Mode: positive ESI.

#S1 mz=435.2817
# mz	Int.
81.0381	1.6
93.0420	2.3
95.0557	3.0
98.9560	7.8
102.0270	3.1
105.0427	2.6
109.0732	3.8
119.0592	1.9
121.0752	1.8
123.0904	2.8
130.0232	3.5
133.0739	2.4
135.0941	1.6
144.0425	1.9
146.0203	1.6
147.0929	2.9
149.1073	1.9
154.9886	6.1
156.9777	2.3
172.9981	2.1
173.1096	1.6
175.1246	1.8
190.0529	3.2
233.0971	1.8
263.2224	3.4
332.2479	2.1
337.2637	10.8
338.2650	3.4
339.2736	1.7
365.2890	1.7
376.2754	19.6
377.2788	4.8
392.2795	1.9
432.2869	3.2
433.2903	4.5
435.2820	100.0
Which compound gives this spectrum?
By mass alone: 149.1073 C9H13N2+, 121.0752 C7H9N2+. Observed at 6.2 min.

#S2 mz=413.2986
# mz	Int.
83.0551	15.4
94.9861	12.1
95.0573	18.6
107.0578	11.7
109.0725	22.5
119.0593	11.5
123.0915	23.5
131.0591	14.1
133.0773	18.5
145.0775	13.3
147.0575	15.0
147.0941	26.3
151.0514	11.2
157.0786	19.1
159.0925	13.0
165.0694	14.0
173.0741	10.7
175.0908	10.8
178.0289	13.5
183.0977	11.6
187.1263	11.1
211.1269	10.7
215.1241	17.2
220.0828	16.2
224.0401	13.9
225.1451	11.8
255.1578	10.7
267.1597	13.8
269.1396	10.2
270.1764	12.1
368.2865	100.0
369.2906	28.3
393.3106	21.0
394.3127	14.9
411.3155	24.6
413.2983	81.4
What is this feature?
By mass alone: 123.0915 C7H11N2+. Observed at 6.2 min.

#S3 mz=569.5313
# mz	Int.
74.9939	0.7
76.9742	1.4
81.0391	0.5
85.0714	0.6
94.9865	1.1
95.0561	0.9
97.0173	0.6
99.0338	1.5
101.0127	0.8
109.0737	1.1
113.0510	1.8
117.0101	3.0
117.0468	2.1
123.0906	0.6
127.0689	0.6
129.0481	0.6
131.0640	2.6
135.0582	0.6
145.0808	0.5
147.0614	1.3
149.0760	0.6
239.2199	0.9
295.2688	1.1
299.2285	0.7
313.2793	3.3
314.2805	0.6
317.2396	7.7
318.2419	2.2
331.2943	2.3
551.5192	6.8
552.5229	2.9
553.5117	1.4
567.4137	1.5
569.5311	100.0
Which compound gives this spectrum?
Best ion formula, uncertain: C39H69O2+. Observed at 6.2 min.

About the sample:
Species: Clitocybe fragrans
Mass spectrometer: impact HD
Setting: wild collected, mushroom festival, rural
Material: mushroom fruiting body tissue
Extract: methanol
Study: Mount Pisgah Mushrooms 2019 Samples
